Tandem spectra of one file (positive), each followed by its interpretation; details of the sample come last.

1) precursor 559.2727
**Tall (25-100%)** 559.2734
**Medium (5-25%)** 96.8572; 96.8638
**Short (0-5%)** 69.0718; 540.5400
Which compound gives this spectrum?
Ion formula C25H44NaO12+; adduct and structure open. This ion alone may not settle the call.

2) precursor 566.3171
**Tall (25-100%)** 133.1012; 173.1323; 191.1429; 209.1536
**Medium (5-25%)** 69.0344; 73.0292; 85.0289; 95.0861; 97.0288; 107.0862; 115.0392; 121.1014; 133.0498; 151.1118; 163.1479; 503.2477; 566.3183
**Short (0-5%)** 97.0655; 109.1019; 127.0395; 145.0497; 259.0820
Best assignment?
Likely formula C26H44O12 ([M+NH4]+, ion C26H48NO12+).

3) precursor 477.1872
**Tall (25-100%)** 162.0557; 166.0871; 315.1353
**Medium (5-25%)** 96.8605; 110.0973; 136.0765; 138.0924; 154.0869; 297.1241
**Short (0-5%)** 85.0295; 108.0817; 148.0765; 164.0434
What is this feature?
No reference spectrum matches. Ranked ion formulas (unconfirmed): C23H29N2O9+ (94% of fragment height). Neutral losses: C6H10O5 to 315.1353, C6H12O6 to 297.1241. Fragments with one fitting formula: 138.0924 C8H12NO+, 136.0765 C8H10NO+, 110.0973 C7H12N+.

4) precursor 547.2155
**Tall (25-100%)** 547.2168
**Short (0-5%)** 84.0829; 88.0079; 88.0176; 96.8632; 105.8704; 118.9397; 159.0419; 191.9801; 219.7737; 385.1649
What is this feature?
Ion formula probably C26H36NaO11+.

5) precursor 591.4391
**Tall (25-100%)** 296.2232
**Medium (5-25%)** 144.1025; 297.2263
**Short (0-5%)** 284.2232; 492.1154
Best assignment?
Ion formula probably C34H59N2O6+. This scan alone may not settle the call. Confidence 0.82.
Annotated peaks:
  144.1025 C7H14NO2+
  296.2232 C17H30NO3+

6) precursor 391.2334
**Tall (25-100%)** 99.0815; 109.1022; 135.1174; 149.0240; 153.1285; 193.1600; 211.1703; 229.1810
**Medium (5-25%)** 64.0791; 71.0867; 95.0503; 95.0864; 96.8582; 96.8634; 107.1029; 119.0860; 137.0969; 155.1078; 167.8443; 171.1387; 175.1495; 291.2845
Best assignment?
Likely formula C19H34O8 ([M+H]+, ion C19H35O8+). Confidence 0.77.
Candidates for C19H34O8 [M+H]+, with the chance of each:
  CC1CCC2(O1)C(C)(C)CC(OC1OC(CO)C(O)C(O)C1O)CC2(C)O, p=13%
  CC(CCC12OC1(C)CC(O)CC2(C)C)OC1OC(CO)C(O)C(O)C1O, p=5%
  CC1CC(=O)CC(C)(C)C1CCC(O)COC1OC(CO)C(O)C(O)C1O, p=4%
  other, p=78%
Annotated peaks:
  71.0867 C5H11+
  95.0503 C6H7O+
  95.0864 C7H11+
  99.0815 C6H11O+
  109.1022 C8H13+
  119.0860 C9H11+
  135.1174 C10H15+
  137.0969 C9H13O+
  149.0240 C8H5O3+
  153.1285 C10H17O+
  155.1078 C9H15O2+
  171.1387 C10H19O2+
  175.1495 C13H19+
  193.1600 C13H21O+
  211.1703 C13H23O2+
  229.1810 C13H25O3+

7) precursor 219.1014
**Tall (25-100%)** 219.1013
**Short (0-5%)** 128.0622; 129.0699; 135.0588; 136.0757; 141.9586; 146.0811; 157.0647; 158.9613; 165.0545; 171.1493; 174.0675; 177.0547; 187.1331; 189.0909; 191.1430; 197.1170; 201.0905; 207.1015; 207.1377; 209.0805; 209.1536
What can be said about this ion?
Ion formula C13H15O3+; adduct and structure open. This scan alone may not settle the call.

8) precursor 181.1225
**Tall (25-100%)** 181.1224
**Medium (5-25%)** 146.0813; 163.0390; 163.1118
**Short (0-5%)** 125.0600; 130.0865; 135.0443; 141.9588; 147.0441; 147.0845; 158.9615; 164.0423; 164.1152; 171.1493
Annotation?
Ion formula probably C11H17O2+.

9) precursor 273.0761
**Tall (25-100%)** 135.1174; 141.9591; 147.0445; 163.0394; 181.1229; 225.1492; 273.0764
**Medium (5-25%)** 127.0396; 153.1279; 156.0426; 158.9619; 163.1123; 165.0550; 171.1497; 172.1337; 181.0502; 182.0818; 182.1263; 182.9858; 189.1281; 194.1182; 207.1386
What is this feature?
Ion formula probably C15H13O5+. Some main peaks are unassigned, so the spectrum may be mixed.

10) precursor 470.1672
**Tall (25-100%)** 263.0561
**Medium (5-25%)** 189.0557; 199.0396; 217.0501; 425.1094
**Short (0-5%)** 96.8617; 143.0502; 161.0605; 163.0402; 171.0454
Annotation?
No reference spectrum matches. Ranked ion formulas (unconfirmed): C21H28NO11+ (85% of fragment height). Assuming C21H28NO11+: assigned ions: 425.1094 C19H21O11+, 263.0561 C13H11O6+, 217.0501 C12H9O4+, 199.0396 C12H7O3+, 189.0557 C11H9O3+, 163.0402 C9H7O3+.

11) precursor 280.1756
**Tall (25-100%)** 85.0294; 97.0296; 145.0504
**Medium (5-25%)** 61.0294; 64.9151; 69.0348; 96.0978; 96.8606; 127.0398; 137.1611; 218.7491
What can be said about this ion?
[M+NH4]+ of C12H22O6; a weak lead is CCC=CCCOC1OC(CO)C(O)C(O)C1O or something close to it. Confidence 0.56.
Annotated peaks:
  61.0294 C2H5O2+
  69.0348 C4H5O+
  85.0294 C4H5O2+
  97.0296 C5H5O2+
  127.0398 C6H7O3+
  145.0504 C6H9O4+

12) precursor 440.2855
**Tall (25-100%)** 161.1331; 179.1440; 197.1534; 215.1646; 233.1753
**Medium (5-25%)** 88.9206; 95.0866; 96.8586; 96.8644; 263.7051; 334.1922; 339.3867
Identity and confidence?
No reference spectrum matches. No confident formula. Fragments with one fitting formula: 161.1331 C12H17+, 95.0866 C7H11+.

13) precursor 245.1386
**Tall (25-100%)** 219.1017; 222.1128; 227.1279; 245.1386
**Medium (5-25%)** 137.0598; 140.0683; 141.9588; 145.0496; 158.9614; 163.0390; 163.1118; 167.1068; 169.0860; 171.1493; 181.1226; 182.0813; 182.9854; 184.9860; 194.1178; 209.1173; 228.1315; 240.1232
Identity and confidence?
Ion formula probably C12H21O5+. Confidence 0.53.
Annotated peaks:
  145.0496 C6H9O4+
  163.1118 C11H15O+ (CH6O4 lost)
  167.1068 C10H15O2+ (C2H6O3 lost)
  169.0860 C9H13O3+ (C3H8O2 lost)
  181.1226 C11H17O2+ (CH2O2 + H2O lost)
  209.1173 C12H17O3+ (2 H2O lost)
  227.1279 C12H19O4+ (H2O lost)
  245.1386 C12H21O5+ (precursor)

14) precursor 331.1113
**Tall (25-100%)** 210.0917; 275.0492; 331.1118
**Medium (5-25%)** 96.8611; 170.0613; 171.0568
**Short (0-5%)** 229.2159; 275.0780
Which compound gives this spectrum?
[M+H]+ of C17H18N2O3S; best candidate, uncertain: COC(=O)c1sc(-c2ccc(OCC(C)C)c(C#N)c2)nc1C. Confidence 0.65.
Candidates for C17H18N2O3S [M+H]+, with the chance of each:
  COC(=O)c1sc(-c2ccc(OCC(C)C)c(C#N)c2)nc1C, p=65%
  other, p=35%
Annotated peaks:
  170.0613 C11H8NO+
  171.0568 C10H7N2O+
  210.0917 C14H12NO+
  275.0492 C13H11N2O3S+ (C4H8 lost)
  331.1118 C17H19N2O3S+ (precursor)

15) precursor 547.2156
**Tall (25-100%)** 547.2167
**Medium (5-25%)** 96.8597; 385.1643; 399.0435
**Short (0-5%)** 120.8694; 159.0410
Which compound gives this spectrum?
Ion formula probably C26H36NaO11+.

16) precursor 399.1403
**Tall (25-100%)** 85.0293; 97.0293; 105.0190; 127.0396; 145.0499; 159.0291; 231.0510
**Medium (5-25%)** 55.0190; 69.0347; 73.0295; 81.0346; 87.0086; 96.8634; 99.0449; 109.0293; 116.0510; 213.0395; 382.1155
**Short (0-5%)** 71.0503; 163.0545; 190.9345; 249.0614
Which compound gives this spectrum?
[M+NH4]+ of C17H19NO9; a weak lead is N#CC(OC1OC(COC(=O)CC(=O)O)C(O)C(O)C1O)c1ccccc1 or something close to it. Confidence 0.70.
Candidates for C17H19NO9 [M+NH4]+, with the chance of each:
  N#CC(OC1OC(COC(=O)CC(=O)O)C(O)C(O)C1O)c1ccccc1, p=70%
  other, p=30%
Annotated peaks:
  55.0190 C3H3O+
  69.0347 C4H5O+
  71.0503 C4H7O+
  73.0295 C3H5O2+
  81.0346 C5H5O+
  85.0293 C4H5O2+
  87.0086 C3H3O3+
  97.0293 C5H5O2+
  99.0449 C5H7O2+
  105.0190 C3H5O4+
  109.0293 C6H5O2+
  116.0510 C8H6N+
  127.0396 C6H7O3+
  145.0499 C6H9O4+
  159.0291 C6H7O5+
  163.0545 C13H7+
  213.0395 C9H9O6+
  231.0510 C9H11O7+
  382.1155 C17H20NO9+ (NH3 lost)

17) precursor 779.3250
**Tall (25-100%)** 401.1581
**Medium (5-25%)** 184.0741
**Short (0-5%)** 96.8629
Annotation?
Ion formula probably C40H52NaO14+. This scan alone may not settle the call. Confidence 0.78.

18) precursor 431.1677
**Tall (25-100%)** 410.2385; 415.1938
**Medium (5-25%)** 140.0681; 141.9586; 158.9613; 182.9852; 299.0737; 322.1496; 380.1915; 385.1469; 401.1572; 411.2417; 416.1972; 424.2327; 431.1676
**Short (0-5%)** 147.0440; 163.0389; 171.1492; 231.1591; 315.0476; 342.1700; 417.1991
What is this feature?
Ion formula probably C18H32KO9+. This ion alone may not settle the call. Some main peaks are unassigned, so the spectrum may be mixed.

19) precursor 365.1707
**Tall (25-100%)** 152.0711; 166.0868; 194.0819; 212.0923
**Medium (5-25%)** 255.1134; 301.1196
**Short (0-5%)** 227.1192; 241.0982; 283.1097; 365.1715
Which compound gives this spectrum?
Ion formula probably C18H25N2O6+. Confidence 0.84.
Annotated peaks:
  152.0711 C8H10NO2+
  166.0868 C9H12NO2+
  194.0819 C10H12NO3+
  212.0923 C10H14NO4+
  255.1134 C15H15N2O2+
  301.1196 C16H17N2O4+ (C2H8O2 lost)
  365.1715 C18H25N2O6+ (precursor)

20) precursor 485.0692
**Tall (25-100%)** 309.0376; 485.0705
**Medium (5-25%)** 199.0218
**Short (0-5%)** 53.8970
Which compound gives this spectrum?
[M+Na]+ of C21H18O12; a weak lead is Kaempferol 3-glucuronide, O=C(O)C1OC(Oc2c(-c3ccc(O)cc3)oc3cc(O)cc(O)c3c2=O)C(O)C(O)C1O or something close to it. Likely class: Flavonoids. Confidence 0.62.
Annotated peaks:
  199.0218 C6H8NaO6+
  309.0376 C15H10NaO6+
  485.0705 C21H18NaO12+ (precursor)

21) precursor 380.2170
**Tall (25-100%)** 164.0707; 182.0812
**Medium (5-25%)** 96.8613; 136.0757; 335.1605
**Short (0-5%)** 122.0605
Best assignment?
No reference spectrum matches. Ranked ion formulas (unconfirmed): C19H30N3O5+ (91% of fragment height).

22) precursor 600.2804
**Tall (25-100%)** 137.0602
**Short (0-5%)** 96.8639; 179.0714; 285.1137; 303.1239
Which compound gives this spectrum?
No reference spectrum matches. Ranked ion formulas (unconfirmed): C32H42NO10+ (90% of fragment height).
